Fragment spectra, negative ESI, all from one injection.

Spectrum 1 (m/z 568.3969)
494.3629,100[C25H53NO6P- (loss of C3H6O2)] 508.3395,6[C25H51NO7P- (loss of C3H8O)]
Ion C28H59NO8P-, likely [M+CH3COO]- of C26H56NO6P; structure open. A better scan would help confirm this. Observed at 145 s. Energy setting: 30.

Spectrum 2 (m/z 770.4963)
289.2168,11[C19H29O2-] 333.2130,14 436.2874,5 555.2733,20[C28H44O9P-] 696.4716,7 696.4983,17[C39H71NO7P- (loss of C2H2O3)] 738.4944,11 738.5060,5 752.4901,70[C41H71NO9P- (loss of H2O)] 770.4953,100[C41H73NO10P- (precursor)]
Tentative composition C41H73NO10P-. A better scan would help confirm this. Observed at 143 s. Energy setting: 30.
Possible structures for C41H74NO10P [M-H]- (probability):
12% CCCCCCCCC=CCCCCCCC=COC(COC(=O)CC=CCC1C(O)CC(O)C1C=CC(O)CCCCC)COP(=O)(O)OCCN
10% CCCCCCC=CCCCCCCCCC=COC(COC(=O)CC=CCC1C(O)CC(O)C1C=CC(O)CCCCC)COP(=O)(O)OCCN
5% CCCCCCC=CCCCCCCCCC=COCC(COP(=O)(O)OCCN)OC(=O)CC=CCC1C(O)CC(O)C1C=CC(O)CCCCC
4% CCCCCCCCC=CCCCCCCC=COCC(COP(=O)(O)OCCN)OC(=O)CC=CCC1C(O)CC(O)C1C=CC(O)CCCCC
69% not listed

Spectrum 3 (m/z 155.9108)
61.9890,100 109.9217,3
Likely inorganic or metal-containing ion. A better scan would help confirm this. Observed at 158 s. Energy setting: 30.

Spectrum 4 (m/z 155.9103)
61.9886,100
Likely inorganic or metal-containing ion. A better scan would help confirm this. Observed at 160 s. Energy setting: 30.

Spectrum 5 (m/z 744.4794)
293.1654,1 293.1823,1 297.1676,1 325.2006,7[C18H29O5-] 680.9435,1 744.4827,100[C39H71NO10P- (precursor)]
Tentative composition C39H71NO10P-. A better scan would help confirm this. Observed at 145 s. Energy setting: 30.
Possible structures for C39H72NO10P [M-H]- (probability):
27% CCCCCCCCCCCCCCC=COC(COC(=O)CC=CCC1C(O)CC(O)C1C=CC(O)CCCCC)COP(=O)(O)OCCN
6% CCCCCCCCCCCCCCC=COCC(COP(=O)(O)OCCN)OC(=O)CC=CCC1C(O)CC(O)C1C=CC(O)CCCCC
67% not listed

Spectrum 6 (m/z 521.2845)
152.9944,5 227.0316,3 293.2482,91[C19H33O2-] 521.2872,100[C25H46O9P- (precursor)]
Ion C25H46O9P-, likely [M-H]- of C25H47O9P; structure open. Observed at 155 s. Energy setting: 30.

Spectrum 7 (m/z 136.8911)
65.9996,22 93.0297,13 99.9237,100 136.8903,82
Likely inorganic or metal-containing ion. A better scan would help confirm this. The spectrum may be mixed. Observed at 148 s. Energy setting: 30.

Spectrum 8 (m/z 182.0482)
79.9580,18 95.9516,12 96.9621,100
Tentative composition C5H12NO4S-. Some main peaks are unassigned, so the spectrum may be mixed. Observed at 145 s. Energy setting: 30.

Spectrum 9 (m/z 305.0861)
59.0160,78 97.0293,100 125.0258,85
Tentative composition C12H17O9-. A better scan would help confirm this. Observed at 144 s. Energy setting: 30.

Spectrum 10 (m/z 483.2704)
152.9945,4 227.0305,4 255.2336,100[C16H31O2-] 483.2718,33[C22H44O9P- (precursor)]
A weak lead: LPG 16:0, C22H45O9P, [M-H]-. Observed at 158 s. Energy setting: 30.

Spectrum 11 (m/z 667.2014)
503.1740,3 531.1671,100[C30H27O9-] 563.1943,10[C31H31O10-] 607.1828,58[C32H31O12- (loss of C2H4O2)] 643.1706,8 667.2063,4[C34H35O14- (precursor)]
Tentative composition C34H35O14-. Observed at 157 s. Energy setting: 30.

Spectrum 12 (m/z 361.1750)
59.0161,10 114.0568,100[C5H8NO2-] 134.0442,69 228.1027,75[C14H14NO2-] 325.2129,62
Tentative composition C19H25N2O5-. A better scan would help confirm this. Observed at 153 s. Energy setting: 30.

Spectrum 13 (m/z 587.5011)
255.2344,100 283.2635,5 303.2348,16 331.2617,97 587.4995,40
Tentative composition C38H67O4-. A better scan would help confirm this. Observed at 146 s. Energy setting: 30.

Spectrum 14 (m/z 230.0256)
96.9607,100[HO4S-] 100.0087,6 180.0346,93
Tentative composition C6H13ClNO4S-. Another ion of the same compound would help confirm this. Observed at 148 s. Energy setting: 30.

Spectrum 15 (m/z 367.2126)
83.0504,78[C5H7O-] 111.0463,54 111.0806,97[C7H11O-] 149.0969,42[C10H13O-] 155.0732,100 163.1200,73 168.2188,45 181.1341,23 185.0813,31[C9H13O4-] 193.1239,64[C12H17O2-]
Tentative composition C20H31O6-. Observed at 149 s. Energy setting: 30.
Possible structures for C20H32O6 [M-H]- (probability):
14% Grayanol B, C=C1C(O)CC(O)C(C)(C)C(=O)C(O)CC23CC(C)(O)C(CCC12)C3O
9% CCCCCC(O)C=CC1OC2OCC(O2)C1CC=CCCCC(=O)O
77% not listed

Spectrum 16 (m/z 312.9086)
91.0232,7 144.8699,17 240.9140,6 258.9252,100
Likely inorganic or metal-containing ion. A better scan would help confirm this. Observed at 160 s. Energy setting: 30.

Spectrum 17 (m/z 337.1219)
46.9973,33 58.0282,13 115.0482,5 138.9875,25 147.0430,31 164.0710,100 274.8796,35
Tentative composition C16H21N2O4S-. A better scan would help confirm this. Observed at 160 s. Energy setting: 30.

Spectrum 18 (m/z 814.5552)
277.2166,4 738.5032,5 740.5256,100[C41H75NO8P- (loss of C3H6O2)]
Tentative composition C44H81NO10P-. Observed at 142 s. Energy setting: 30.

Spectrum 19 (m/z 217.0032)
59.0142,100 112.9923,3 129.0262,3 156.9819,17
Neutral losses: C2H4O2 to 156.9819. Ranked ion formulas (unconfirmed): C4H11O6P2- (71% of fragment height); C5H5N4O4S- (71% of fragment height). Top candidate: [M-H]- of C4H12O6P2. Under C4H11O6P2-: peaks explained: 156.9819 C2H7O4P2-, 59.0142 C2H3O2-. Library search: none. Observed at 146 s. Energy setting: 30.

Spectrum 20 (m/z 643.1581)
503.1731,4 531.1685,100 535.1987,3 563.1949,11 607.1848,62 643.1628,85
Ranked ion formulas (unconfirmed): C32H32ClO12- (96% of fragment height). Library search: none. Observed at 157 s. Energy setting: 30.

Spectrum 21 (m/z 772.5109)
293.1739,2 325.2022,7[C18H29O5-] 464.3113,1 744.4884,4 754.4764,2[C41H71O10P-•] 754.4957,1 772.5133,100[C41H75NO10P- (precursor)]
[M-H]- of C41H76NO10P; a weak lead is CCCCCCCCCCCCCCCCC=COCC(COP(=O)(O)OCCN)OC(=O)CC=CCC1C(O)CC(O)C1C=CC(O)CCCCC or something close to it. Class: Glycerophospholipids. A better scan would help confirm this. Observed at 145 s. Energy setting: 30.
Possible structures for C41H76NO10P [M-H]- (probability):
32% CCCCCCCCCCCCCCCCC=COCC(COP(=O)(O)OCCN)OC(=O)CC=CCC1C(O)CC(O)C1C=CC(O)CCCCC
22% CCCCCCCCCCCCCCCCC=COC(COC(=O)CC=CCC1C(O)CC(O)C1C=CC(O)CCCCC)COP(=O)(O)OCCN
46% not listed

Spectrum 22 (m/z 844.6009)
739.5573,4 767.5696,4 770.5670,100[C43H81NO8P- (loss of C3H6O2)] 770.6350,4 782.5632,5 784.5657,4 785.5336,4[C43H78O10P- (loss of C3H9N)] 794.5784,7 812.5816,14[C45H83NO9P- (loss of CH4O)] 844.6023,62[C46H87NO10P- (precursor)]
Probably PC 36:2, C44H84NO8P, as [M+CH3COO]-. Observed at 140 s. Energy setting: 30.

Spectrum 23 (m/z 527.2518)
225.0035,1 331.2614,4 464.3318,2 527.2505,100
Tentative composition C23H43O11S-. A better scan would help confirm this. Observed at 140 s. Energy setting: 30.

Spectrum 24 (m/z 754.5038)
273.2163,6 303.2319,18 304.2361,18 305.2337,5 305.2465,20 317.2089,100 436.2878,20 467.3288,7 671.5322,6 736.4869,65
Tentative composition C41H73NO9P-. A better scan would help confirm this. The spectrum may be mixed. Observed at 140 s. Energy setting: 30.

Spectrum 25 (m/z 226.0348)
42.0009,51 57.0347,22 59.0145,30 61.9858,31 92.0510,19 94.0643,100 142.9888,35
Fragments with one fitting formula: 92.0510 C6H6N-, 59.0145 C2H3O2-, 57.0347 C3H5O-. No formula scored well. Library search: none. Observed at 148 s. Energy setting: 30.

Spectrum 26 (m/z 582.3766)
283.2634,26[C18H35O2-] 508.3403,100[C25H51NO7P- (loss of C3H6O2)]
Probably LPC 18:0, C26H54NO7P, as [M+CH3COO]-. Observed at 143 s. Energy setting: 30.

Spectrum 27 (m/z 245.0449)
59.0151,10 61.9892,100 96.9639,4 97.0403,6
Fragments with one fitting formula: 97.0403 C4H5N2O-. Ranked ion formulas (unconfirmed): C8H10ClN4O3- (73% of fragment height). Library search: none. Observed at 144 s. Energy setting: 30.

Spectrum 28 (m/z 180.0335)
79.9589,5 96.9607,100[HO4S- (loss of C5H9N)] 180.0303,10
Tentative composition C5H10NO4S-. A better scan would help confirm this. Observed at 146 s. Energy setting: 30.

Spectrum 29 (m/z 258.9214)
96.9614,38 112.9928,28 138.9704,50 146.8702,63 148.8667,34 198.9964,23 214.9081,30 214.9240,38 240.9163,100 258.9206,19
Likely inorganic or metal-containing ion. Observed at 160 s. Energy setting: 30.

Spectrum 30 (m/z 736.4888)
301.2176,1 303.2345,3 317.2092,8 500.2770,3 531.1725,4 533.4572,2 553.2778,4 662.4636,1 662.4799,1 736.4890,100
Tentative composition C41H71NO8P-. A better scan would help confirm this. Observed at 142 s. Energy setting: 30.

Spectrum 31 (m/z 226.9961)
41.0044,18 43.0189,3 59.0127,10 71.0145,38[C3H3O2-] 73.0294,9[C3H5O2-] 83.0146,12[C4H3O2-] 99.0088,36[C4H3O3-] 112.9874,100[C4HO4-] 143.0007,14
Tentative composition C6H8ClO7-. Observed at 148 s. Energy setting: 30.
Possible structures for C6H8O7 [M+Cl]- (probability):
9% 5-[(1S)-1,2-dihydroxyethyl]-3,4,5-trihydroxyfuran-2-one, O=C1OC(O)(C(O)CO)C(O)=C1O
6% O=C1OC(C(O)CO)C(O)=C1OO
85% not listed

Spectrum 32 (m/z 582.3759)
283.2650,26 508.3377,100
Tentative composition C28H57NO9P-. A better scan would help confirm this. Observed at 141 s. Energy setting: 30.

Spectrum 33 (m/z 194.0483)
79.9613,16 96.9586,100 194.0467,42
Tentative composition C6H12NO4S-. A better scan would help confirm this. Observed at 143 s. Energy setting: 30.

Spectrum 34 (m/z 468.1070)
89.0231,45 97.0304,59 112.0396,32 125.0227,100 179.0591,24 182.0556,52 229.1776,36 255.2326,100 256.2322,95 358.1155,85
Fragments with one fitting formula: 112.0396 C5H6NO2-, 97.0304 C5H5O2-. No formula scored well. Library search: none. Observed at 149 s. Energy setting: 30.

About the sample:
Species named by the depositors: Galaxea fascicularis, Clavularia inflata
MS platform: ABI Sciex 6600 TripleTOF
Preparation in this study: Frozen holobiont ground, extracted with methanol/acetonitrile/water (2:2:1), dried, reconstituted in acetonitrile/water; HILIC (BEH Amide) LC-MS/MS on TripleTOF 6600, IDA, positive and negative modes.
Time: 72 h
Treatment: control (27 °C)
Material: whole coral holobiont
Method: HILIC, negative mode
Title: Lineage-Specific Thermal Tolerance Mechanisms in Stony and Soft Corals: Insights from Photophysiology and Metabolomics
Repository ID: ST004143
